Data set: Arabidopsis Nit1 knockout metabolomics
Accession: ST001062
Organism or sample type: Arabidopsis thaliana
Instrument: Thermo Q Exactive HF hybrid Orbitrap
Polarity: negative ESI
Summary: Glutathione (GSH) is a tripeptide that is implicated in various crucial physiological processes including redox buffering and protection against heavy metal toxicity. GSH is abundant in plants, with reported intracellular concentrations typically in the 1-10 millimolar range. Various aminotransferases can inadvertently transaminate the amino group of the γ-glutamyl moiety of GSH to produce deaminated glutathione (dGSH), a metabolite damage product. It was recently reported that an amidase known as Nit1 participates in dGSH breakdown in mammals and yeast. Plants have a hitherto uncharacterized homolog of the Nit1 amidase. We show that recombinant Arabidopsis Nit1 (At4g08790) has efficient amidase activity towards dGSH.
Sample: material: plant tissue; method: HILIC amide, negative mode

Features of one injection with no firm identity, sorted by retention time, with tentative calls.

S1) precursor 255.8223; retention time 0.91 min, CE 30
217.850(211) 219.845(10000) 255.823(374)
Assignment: Likely inorganic or metal-containing ion. A better scan would help confirm this. (p = 0.78)

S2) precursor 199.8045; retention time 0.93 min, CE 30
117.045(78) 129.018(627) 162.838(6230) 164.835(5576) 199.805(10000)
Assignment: Likely inorganic or metal-containing ion. A better scan would help confirm this. (p = 0.78)

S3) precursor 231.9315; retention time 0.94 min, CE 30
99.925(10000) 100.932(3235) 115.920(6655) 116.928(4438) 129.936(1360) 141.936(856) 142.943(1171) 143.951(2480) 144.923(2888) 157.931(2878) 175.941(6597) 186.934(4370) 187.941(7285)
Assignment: Likely inorganic or metal-containing ion. (p = 0.80)

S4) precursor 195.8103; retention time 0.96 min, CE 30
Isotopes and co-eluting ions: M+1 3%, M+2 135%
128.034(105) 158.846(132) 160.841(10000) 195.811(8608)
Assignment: Likely inorganic or metal-containing ion. A better scan would help confirm this. (p = 0.78)

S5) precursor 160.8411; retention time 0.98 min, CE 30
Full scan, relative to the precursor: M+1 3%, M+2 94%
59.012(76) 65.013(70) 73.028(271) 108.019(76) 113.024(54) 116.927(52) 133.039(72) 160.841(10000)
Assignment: Likely inorganic or metal-containing ion. A better scan would help confirm this. (p = 0.77)

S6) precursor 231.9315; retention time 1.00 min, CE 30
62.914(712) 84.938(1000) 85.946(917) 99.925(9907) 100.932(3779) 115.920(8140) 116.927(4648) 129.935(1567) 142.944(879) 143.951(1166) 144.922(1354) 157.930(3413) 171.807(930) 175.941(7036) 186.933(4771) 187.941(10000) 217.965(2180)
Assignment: Likely inorganic or metal-containing ion. (p = 0.80)

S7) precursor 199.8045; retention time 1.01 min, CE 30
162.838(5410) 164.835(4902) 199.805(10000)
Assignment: Likely inorganic or metal-containing ion. A better scan would help confirm this. (p = 0.78)

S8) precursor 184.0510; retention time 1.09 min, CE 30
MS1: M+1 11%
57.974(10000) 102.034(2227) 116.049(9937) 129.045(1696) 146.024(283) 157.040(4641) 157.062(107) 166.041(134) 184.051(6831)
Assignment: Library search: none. Formula: undetermined. Losses from the precursor: HCN to 157.040. Small ions: 116.049 C8H6N-, 102.034 C7H4N-.
